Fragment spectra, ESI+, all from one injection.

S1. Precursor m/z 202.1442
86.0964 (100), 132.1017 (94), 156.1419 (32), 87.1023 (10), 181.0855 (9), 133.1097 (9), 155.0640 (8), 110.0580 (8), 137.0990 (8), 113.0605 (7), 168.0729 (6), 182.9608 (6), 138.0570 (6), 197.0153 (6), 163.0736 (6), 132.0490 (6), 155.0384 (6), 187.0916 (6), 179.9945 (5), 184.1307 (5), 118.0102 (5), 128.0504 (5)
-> C10H20NO3+; most likely C10H19NO3 as [M+H]+. No structure assigned. Likely class: Carboxylic acids and derivatives. Elutes at 2.9 min.
Candidates for C10H19NO3 [M+H]+, with the chance of each: 14% 3-methyl-2-(2-methylpropanoylamino)pentanoic acid, CCC(C)C(NC(=O)C(C)C)C(=O)O | 7% C4:0 N-Acyl Leucine, CCCC(=O)NC(CC(C)C)C(=O)O | 79% none of these
Peaks: 132.1017 C6H14NO2+ (C4H6O lost) | 113.0605 C6H9O2+ (C4H11NO lost) | 86.0964 C5H12N+ (C5H8O3 lost)

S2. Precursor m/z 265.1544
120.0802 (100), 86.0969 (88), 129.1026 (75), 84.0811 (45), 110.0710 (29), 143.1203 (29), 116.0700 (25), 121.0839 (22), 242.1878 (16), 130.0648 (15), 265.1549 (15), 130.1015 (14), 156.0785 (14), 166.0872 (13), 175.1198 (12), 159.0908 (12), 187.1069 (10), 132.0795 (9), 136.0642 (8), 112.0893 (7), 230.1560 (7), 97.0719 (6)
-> C14H21N2O3+; most likely C14H20N2O3 as [M+H]+. No structure assigned. Likely class: Carboxylic acids and derivatives. Elutes at 2.4 min.
Candidates for C14H20N2O3 [M+H]+, with the chance of each: 8% Valylphenylalanine, CC(C)C(N)C(=O)NC(Cc1ccccc1)C(=O)O | 4% Phenamide, CC(C)(N)CC(=O)NC(Cc1ccccc1)C(=O)O | 88% none of these
Peaks: 265.1549 C14H21N2O3+ (precursor) | 187.1069 C8H15N2O3+ (C6H6 lost) | 166.0872 C9H12NO2+ (C5H9NO lost) | 130.0648 C9H8N+ (C5H13NO3 lost) | 129.1026 C6H13N2O+ (C8H8O2 lost) | 120.0802 C8H10N+ (C6H11NO3 lost) | 116.0700 C5H10NO2+ (C9H11NO lost) | 86.0969 C5H12N+ (C9H9NO3 lost) | 84.0811 C5H10N+ (C9H11NO3 lost)

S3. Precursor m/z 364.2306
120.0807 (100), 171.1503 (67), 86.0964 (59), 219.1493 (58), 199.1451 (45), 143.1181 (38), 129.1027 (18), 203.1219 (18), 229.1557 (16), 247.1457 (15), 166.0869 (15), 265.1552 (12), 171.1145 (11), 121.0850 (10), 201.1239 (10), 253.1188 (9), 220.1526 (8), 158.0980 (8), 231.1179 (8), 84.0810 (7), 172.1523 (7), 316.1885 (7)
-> Small ions: 129.1027 C6H13N2O+, 120.0807 C8H10N+, 86.0964 C5H12N+, 84.0810 C5H10N+. Possible markers: 120.0807 (phenylalanine immonium), 86.0964 (leucine or isoleucine immonium). Elutes at 2.6 min.

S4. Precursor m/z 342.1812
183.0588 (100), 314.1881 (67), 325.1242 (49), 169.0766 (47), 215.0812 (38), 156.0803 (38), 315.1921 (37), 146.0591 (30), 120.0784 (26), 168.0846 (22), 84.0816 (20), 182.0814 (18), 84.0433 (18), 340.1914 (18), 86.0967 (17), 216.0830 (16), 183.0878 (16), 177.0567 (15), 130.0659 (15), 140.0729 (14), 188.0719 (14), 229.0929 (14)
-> The ion is C19H24N3O3+. This scan alone may not settle the call. Elutes at 2.9 min.

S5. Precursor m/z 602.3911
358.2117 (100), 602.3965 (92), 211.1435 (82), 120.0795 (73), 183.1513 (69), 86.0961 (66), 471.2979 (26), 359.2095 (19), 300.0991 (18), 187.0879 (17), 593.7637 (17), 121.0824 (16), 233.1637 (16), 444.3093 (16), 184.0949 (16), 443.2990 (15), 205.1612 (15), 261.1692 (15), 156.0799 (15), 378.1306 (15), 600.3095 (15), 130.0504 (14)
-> Tentative composition C32H52N5O6+. Elutes at 3.1 min.
Candidates for C32H51N5O6 [M+H]+, with the chance of each: 10% CCC(C)C(NC(=O)C(NC(=O)C(Cc1ccccc1)NC(=O)C(CC(C)C)NC(=O)C1CCCN1)C(C)CC)C(=O)O (in silico) | 5% CC(C)CC(N)C(=O)NC(CC(C)C)C(=O)N1CCCC1C(=O)NC(Cc1ccccc1)C(=O)NC(CC(C)C)C(=O)O | 4% CCC(C)C(NC(=O)C1CCCN1C(=O)C(N)CC(C)C)C(=O)NC(Cc1ccccc1)C(=O)NC(CC(C)C)C(=O)O (in silico) | 81% none of these
Peaks: 602.3965 C32H52N5O6+ (precursor) | 471.2979 C26H39N4O4+ (C6H13NO2 lost) | 443.2990 C22H41N3O6+• | 359.2095 C19H27N4O3+ | 358.2117 C20H28N3O3+ | 300.0991 C15H14N3O4+ | 261.1692 C13H25O5+ | 187.0879 C11H11N2O+ | 184.0949 C7H12N4O2+• | 130.0504 C5H8NO3+ | 86.0961 C5H12N+

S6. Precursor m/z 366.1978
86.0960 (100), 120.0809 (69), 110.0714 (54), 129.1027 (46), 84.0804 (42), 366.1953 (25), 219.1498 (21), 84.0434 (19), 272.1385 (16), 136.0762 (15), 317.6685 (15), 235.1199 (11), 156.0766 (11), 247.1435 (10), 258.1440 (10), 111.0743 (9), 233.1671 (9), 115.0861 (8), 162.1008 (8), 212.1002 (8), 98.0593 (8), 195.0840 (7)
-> Small ions: 156.0766 C6H10N3O2+, 136.0762 C8H10NO+, 129.1027 C6H13N2O+, 120.0809 C8H10N+, 115.0861 C5H11N2O+, 86.0960 C5H12N+, 84.0804 C5H10N+. Possible markers: 120.0809 (phenylalanine immonium), 86.0960 (leucine or isoleucine immonium), 84.0804 (lysine or pipecolate immonium). Elutes at 2.3 min.

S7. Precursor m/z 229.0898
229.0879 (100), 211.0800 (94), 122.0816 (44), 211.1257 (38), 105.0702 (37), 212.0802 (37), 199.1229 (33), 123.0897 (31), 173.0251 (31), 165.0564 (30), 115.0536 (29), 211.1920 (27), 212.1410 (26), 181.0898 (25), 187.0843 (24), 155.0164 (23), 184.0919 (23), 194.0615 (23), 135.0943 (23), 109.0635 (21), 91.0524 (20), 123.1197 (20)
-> Precursor loses H2O to 211.0800. Small ions: 122.0816 C4H12NO3+, 105.0702 C8H9+. Elutes at 3.0 min.

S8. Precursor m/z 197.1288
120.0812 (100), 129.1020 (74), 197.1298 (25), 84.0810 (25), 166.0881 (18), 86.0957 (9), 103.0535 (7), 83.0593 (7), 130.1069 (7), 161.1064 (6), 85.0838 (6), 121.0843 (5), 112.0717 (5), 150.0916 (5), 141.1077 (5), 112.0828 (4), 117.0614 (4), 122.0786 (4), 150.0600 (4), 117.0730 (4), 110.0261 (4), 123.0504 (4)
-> C10H17N2O2+; most likely C10H16N2O2 as [M+H]+. No structure assigned. This scan alone may not settle the call. Elutes at 2.2 min.
Peaks: 197.1298 C10H17N2O2+ (precursor) | 150.0916 C9H12NO+ (CH5NO lost) | 129.1020 C6H13N2O+ (C4H4O lost) | 120.0812 C8H10N+ (C2H7NO2 lost) | 103.0535 C8H7+ (C2H10N2O2 lost) | 86.0957 C5H12N+ (C5H5NO2 lost) | 84.0810 C5H10N+ (C5H7NO2 lost)

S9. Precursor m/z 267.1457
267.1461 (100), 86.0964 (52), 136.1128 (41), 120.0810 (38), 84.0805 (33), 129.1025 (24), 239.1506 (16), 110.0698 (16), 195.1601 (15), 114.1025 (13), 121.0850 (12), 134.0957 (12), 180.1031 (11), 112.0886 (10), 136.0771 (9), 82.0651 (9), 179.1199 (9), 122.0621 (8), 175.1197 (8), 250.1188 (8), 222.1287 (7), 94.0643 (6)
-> Tentative composition C12H19N4O3+. Elutes at 2.3 min.
Peaks: 267.1461 C12H19N4O3+ (precursor) | 250.1188 C12H16N3O3+ (NH3 lost) | 239.1506 C11H19N4O2+ (CO lost) | 195.1601 C10H19N4+ (C2O3 lost) | 180.1031 C10H14NO2+ (C2H5N3O lost) | 175.1197 C6H15N4O2+ (C6H4O lost) | 136.1128 C9H14N+ (C3H5N3O3 lost) | 134.0957 C9H12N+ (C3H7N3O3 lost) | 129.1025 C6H13N2O+ (C6H6N2O2 lost) | 120.0810 C8H10N+ (C4H9N3O3 lost) | 114.1025 C5H12N3+ (C7H7NO3 lost) | 94.0643 C6H8N+ (C6H11N3O3 lost) | 86.0964 C5H12N+ (C7H7N3O3 lost) | 84.0805 C5H10N+ (C7H9N3O3 lost) | 82.0651 C5H8N+ (C7H11N3O3 lost)

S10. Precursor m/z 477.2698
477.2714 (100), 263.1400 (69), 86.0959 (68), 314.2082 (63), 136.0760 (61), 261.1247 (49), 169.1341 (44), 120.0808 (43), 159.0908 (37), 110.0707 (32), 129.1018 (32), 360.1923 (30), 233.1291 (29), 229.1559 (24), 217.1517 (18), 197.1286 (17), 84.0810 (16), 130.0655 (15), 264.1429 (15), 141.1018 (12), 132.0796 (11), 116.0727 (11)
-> Tentative composition C24H37N4O6+. Elutes at 2.6 min.
Candidates for C24H36N4O6 [M+H]+, with the chance of each: 5% CC(C)C(NC(=O)C(NC(=O)C1CCCN1C(=O)C(N)Cc1ccc(O)cc1)C(C)C)C(=O)O (in silico) | 5% CC(C)C(NC(=O)C(NC(=O)C(Cc1ccc(O)cc1)NC(=O)C1CCCN1)C(C)C)C(=O)O | 90% none of these
Peaks: 477.2714 C24H37N4O6+ (precursor) | 360.1923 C19H26N3O4+ (C5H11NO2 lost) | 314.2082 C15H28N3O4+ (C9H9NO2 lost) | 263.1400 C14H19N2O3+ | 261.1247 C14H17N2O3+ | 233.1291 C13H17N2O2+ | 229.1559 C11H21N2O3+ | 197.1286 C10H17N2O2+ | 169.1341 C9H17N2O+ | 141.1018 C7H13N2O+ | 136.0760 C8H10NO+ | 130.0655 C9H8N+ | 129.1018 C6H13N2O+ | 120.0808 C8H10N+ | 110.0707 C5H8N3+ | 86.0959 C5H12N+ | 84.0810 C5H10N+

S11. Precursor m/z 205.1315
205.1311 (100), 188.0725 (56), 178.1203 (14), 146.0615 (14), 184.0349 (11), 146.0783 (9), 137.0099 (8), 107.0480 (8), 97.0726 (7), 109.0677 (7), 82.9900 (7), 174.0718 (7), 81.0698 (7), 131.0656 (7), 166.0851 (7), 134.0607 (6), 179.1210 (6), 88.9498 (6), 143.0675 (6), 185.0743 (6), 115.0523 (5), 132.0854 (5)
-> Tentative composition C10H18N2NaO+. This scan alone may not settle the call. Elutes at 3.0 min.

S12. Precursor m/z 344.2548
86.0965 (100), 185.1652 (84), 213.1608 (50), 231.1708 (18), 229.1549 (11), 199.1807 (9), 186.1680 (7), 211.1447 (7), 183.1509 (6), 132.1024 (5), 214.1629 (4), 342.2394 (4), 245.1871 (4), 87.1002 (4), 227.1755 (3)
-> Tentatively Val-Leu-Ile, CCC(C)C(NC(=O)C(CC(C)C)NC(=O)C(N)C(C)C)C(=O)O or a related isomer (C17H33N3O4, [M+H]+). Likely class: Polypeptides. Elutes at 2.6 min.
Peaks: 245.1871 C12H25N2O3+ (C5H9NO lost) | 231.1708 C11H23N2O3+ (C6H11NO lost) | 229.1549 C11H21N2O3+ (C6H13NO lost) | 213.1608 C11H21N2O2+ (C6H13NO2 lost) | 211.1447 C11H19N2O2+ (C6H15NO2 lost) | 199.1807 C11H23N2O+ (C6H11NO3 lost) | 185.1652 C10H21N2O+ (C7H13NO3 lost) | 132.1024 C6H14NO2+ | 86.0965 C5H12N+

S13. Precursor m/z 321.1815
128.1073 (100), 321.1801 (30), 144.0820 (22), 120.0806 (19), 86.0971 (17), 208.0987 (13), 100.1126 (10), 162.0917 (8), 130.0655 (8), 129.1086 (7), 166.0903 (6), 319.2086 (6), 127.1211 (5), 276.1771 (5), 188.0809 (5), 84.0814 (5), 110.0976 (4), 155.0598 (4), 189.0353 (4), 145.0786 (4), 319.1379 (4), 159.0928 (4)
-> C17H25N2O4+; most likely C17H24N2O4 as [M+H]+. No structure assigned. Elutes at 2.8 min.
Candidates for C17H24N2O4 [M+H]+, with the chance of each: 14% CC(=O)NC(CC(C)C)C(=O)NC(Cc1ccccc1)C(=O)O | 86% none of these
Peaks: 321.1801 C17H25N2O4+ (precursor) | 208.0987 C14H12N2+• | 162.0917 C10H12NO+ (C7H13NO3 lost) | 155.0598 C10H7N2+ (C7H18O4 lost) | 144.0820 C10H10N+ (C7H15NO4 lost) | 130.0655 C9H8N+ (C8H17NO4 lost) | 128.1073 C7H14NO+ (C10H11NO3 lost) | 120.0806 C8H10N+ | 110.0976 C7H12N+ | 100.1126 C6H14N+ | 86.0971 C5H12N+ | 84.0814 C5H10N+

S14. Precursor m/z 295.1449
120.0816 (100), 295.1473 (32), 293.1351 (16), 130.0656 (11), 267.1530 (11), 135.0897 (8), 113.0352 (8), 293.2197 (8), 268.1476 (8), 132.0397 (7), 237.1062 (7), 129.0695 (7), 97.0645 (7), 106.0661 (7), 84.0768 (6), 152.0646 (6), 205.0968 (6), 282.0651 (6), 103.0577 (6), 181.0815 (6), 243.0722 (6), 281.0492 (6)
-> C18H19N2O2+; most likely C18H18N2O2 as [M+H]+. No structure assigned. Elutes at 3.0 min.
Peaks: 295.1473 C18H19N2O2+ (precursor) | 205.0968 C11H13N2O2+ (C7H6 lost) | 130.0656 C9H8N+ (C9H11NO2 lost) | 129.0695 C10H9+ (C8H10N2O2 lost) | 120.0816 C8H10N+ (C10H9NO2 lost) | 113.0352 C4H5N2O2+ (C14H14 lost) | 106.0661 C7H8N+ (C11H11NO2 lost) | 97.0645 C6H9O+ (C12H10N2O lost)

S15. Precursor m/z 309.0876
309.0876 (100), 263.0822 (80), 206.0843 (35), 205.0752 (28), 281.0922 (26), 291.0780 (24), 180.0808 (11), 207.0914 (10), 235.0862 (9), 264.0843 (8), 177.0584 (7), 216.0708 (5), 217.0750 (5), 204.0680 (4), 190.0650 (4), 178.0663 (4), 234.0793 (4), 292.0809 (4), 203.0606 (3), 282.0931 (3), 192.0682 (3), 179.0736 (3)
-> Tentatively Flazin, O=C(O)c1cc2c([nH]c3ccccc32)c(-c2ccc(CO)o2)n1 (C17H12N2O4, [M+H]+). Elutes at 3.0 min.
Candidates for C17H12N2O4 [M+H]+, with the chance of each: 52% Flazin, O=C(O)c1cc2c([nH]c3ccccc32)c(-c2ccc(CO)o2)n1 | 3% O=C1c2ncccc2-c2[nH]c(=O)c3cc(CO)c(CO)cc3c21 | 45% none of these
Peaks: 309.0876 C17H13N2O4+ (precursor) | 291.0780 C17H11N2O3+ (H2O lost) | 281.0922 C16H13N2O3+ (CO lost) | 263.0822 C16H11N2O2+ (CH2O2 lost) | 235.0862 C15H11N2O+ (C2H2O3 lost) | 217.0750 C15H9N2+ (C2H4O4 lost) | 207.0914 C14H11N2+ (C3H2O4 lost) | 206.0843 C14H10N2+• | 205.0752 C14H9N2+ (C3H4O4 lost) | 190.0650 C14H8N+ (C3H5NO4 lost) | 180.0808 C13H10N+ (C4H3NO4 lost) | 178.0663 C13H8N+ (C4H5NO4 lost)

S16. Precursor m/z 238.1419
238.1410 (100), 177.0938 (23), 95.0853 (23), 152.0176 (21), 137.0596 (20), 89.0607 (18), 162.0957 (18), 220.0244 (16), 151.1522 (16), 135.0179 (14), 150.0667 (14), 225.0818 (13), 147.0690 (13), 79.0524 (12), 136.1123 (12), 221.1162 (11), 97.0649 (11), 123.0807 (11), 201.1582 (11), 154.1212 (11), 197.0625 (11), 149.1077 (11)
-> The ion is C11H21NNaO3+. Another ion of the same compound would help confirm this. Elutes at 3.0 min.

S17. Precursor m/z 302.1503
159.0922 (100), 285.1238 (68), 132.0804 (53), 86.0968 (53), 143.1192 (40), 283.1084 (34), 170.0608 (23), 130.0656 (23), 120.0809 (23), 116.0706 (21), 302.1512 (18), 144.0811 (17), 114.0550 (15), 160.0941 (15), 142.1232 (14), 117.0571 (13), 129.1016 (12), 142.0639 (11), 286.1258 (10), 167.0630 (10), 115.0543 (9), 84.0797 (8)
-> [M+H]+ of C16H19N3O3; probably trp-pro, NC(Cc1c[nH]c2ccccc12)C(=O)N1CCCC1C(=O)O or a near isomer. Elutes at 2.5 min.
Candidates for C16H19N3O3 [M+H]+, with the chance of each: 81% trp-pro, NC(Cc1c[nH]c2ccccc12)C(=O)N1CCCC1C(=O)O | 19% none of these
Peaks: 302.1512 C16H20N3O3+ (precursor) | 285.1238 C16H17N2O3+ (NH3 lost) | 170.0608 C11H8NO+ (C5H12N2O2 lost) | 159.0922 C10H11N2+ (C6H9NO3 lost) | 144.0811 C10H10N+ (C6H10N2O3 lost) | 143.1192 C7H15N2O+ (C9H5NO2 lost) | 142.1232 C8H16NO+ (C8H4N2O2 lost) | 132.0804 C9H10N+ (C7H10N2O3 lost) | 130.0656 C9H8N+ (C7H12N2O3 lost) | 129.1016 C6H13N2O+ (C10H7NO2 lost) | 120.0809 C8H10N+ (C8H10N2O3 lost) | 117.0571 C8H7N+• | 116.0706 C5H10NO2+ (C11H10N2O lost) | 115.0543 C9H7+ (C7H13N3O3 lost) | 114.0550 C5H8NO2+ (C11H12N2O lost) | 86.0968 C5H12N+

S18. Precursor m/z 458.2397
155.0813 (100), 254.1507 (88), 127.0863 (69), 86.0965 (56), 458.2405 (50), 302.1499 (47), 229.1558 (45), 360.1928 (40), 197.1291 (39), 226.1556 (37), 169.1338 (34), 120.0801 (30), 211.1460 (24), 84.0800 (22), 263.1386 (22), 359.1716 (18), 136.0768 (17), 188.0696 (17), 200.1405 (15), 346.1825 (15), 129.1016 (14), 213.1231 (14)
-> C23H32N5O5+; most likely C23H31N5O5 as [M+H]+. No structure assigned. Elutes at 2.6 min.
Peaks: 458.2405 C23H32N5O5+ (precursor) | 360.1928 C19H26N3O4+ (C4H6N2O lost) | 359.1716 C18H23N4O4+ (C5H9NO lost) | 302.1499 C16H20N3O3+ (C7H12N2O2 lost) | 263.1386 C14H19N2O3+ (C9H13N3O2 lost) | 254.1507 C12H20N3O3+ | 229.1558 C11H21N2O3+ | 226.1556 C11H20N3O2+ | 213.1231 C10H17N2O3+ | 200.1405 C9H18N3O2+ | 197.1291 C10H17N2O2+ | 188.0696 C9H8N4O+• | 169.1338 C9H17N2O+ | 155.0813 C7H11N2O2+ | 136.0768 C8H10NO+ | 129.1016 C6H13N2O+ | 127.0863 C6H11N2O+ | 120.0801 C8H10N+ | 86.0965 C5H12N+ | 84.0800 C5H10N+

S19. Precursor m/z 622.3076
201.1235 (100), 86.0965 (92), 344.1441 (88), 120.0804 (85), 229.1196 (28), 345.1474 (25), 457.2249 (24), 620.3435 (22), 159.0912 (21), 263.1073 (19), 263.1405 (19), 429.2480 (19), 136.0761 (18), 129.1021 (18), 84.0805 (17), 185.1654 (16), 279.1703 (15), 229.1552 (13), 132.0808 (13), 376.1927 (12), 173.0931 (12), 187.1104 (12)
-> C29H44N5O10+; most likely C29H43N5O10 as [M+H]+. No structure assigned. This scan alone may not settle the call. Elutes at 2.9 min.
Peaks: 376.1927 C12H30N3O10+ | 279.1703 C15H23N2O3+ | 263.1405 C14H19N2O3+ | 263.1073 C18H15O2+ | 229.1552 C11H21N2O3+ | 229.1196 C10H17N2O4+ | 201.1235 C9H17N2O3+ | 187.1104 C11H13N3+• | 185.1654 C10H21N2O+ | 173.0931 C7H13N2O3+ | 159.0912 C10H11N2+ | 136.0761 C8H10NO+ | 132.0808 C9H10N+ | 129.1021 C6H13N2O+ | 120.0804 C8H10N+ | 86.0965 C5H12N+ | 84.0805 C5H10N+

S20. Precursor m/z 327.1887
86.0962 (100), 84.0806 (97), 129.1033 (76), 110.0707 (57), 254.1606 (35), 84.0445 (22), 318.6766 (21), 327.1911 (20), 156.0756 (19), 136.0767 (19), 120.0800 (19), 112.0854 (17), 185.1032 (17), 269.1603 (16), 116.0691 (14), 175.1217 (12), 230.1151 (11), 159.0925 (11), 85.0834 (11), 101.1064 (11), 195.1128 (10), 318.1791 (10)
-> Small ions: 129.1033 C6H13N2O+, 110.0707 C5H8N3+, 86.0962 C5H12N+, 84.0806 C5H10N+, 84.0445 C4H6NO+. Possible markers: 110.0707 (histidine immonium), 86.0962 (leucine or isoleucine immonium), 84.0806 (lysine or pipecolate immonium). Elutes at 2.2 min.

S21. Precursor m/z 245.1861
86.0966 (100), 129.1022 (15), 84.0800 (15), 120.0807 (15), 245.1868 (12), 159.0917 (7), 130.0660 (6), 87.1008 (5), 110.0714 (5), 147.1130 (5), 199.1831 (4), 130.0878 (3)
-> [M+H]+ of C12H24N2O3; probably H-Ile-Leu-OH, CCC(C)C(N)C(=O)NC(CC(C)C)C(=O)O or a near isomer. Elutes at 2.3 min.
Candidates for C12H24N2O3 [M+H]+, with the chance of each: 30% Leucylleucine, CC(C)CC(N)C(=O)NC(CC(C)C)C(=O)O | 8% H-Leu-Ile-OH, CCC(C)C(NC(=O)C(N)CC(C)C)C(=O)O | 6% H-Ile-Leu-OH, CCC(C)C(N)C(=O)NC(CC(C)C)C(=O)O | 4% Isoleucylisoleucine, CCC(C)C(N)C(=O)NC(C(=O)O)C(C)CC | 52% none of these
Peaks: 245.1868 C12H25N2O3+ (precursor) | 147.1130 C6H15N2O2+ (C6H10O lost) | 130.0660 C9H8N+ (C3H17NO3 lost) | 129.1022 C6H13N2O+ (C6H12O2 lost) | 120.0807 C8H10N+ (C4H15NO3 lost) | 86.0966 C5H12N+ (C7H13NO3 lost) | 84.0800 C5H10N+ (C7H15NO3 lost)

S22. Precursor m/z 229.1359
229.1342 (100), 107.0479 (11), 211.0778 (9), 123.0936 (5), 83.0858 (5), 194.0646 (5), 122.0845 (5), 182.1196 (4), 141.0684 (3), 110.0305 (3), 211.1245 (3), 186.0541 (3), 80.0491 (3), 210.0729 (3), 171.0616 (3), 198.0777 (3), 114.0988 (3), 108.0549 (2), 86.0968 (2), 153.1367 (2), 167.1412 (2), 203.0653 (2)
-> Precursor loses H2O to 211.1245. Small ions: 86.0968 C5H12N+, 83.0858 C6H11+, 80.0491 C5H6N+. Elutes at 3.0 min.

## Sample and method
Organism: Eggerthella lenta
Acquired on: maXis
Study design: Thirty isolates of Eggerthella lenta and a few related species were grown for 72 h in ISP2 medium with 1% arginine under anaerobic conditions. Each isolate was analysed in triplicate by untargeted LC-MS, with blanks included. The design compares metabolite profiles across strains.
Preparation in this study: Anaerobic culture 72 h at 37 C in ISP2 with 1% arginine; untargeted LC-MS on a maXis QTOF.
Setting: anaerobic, 37 C
Method: maXis
Medium: ISP2 with 1% arginine
Time: 72 h
Strain: 14A
Study: UCSF E lenta cultures of 30 isolates
MassIVE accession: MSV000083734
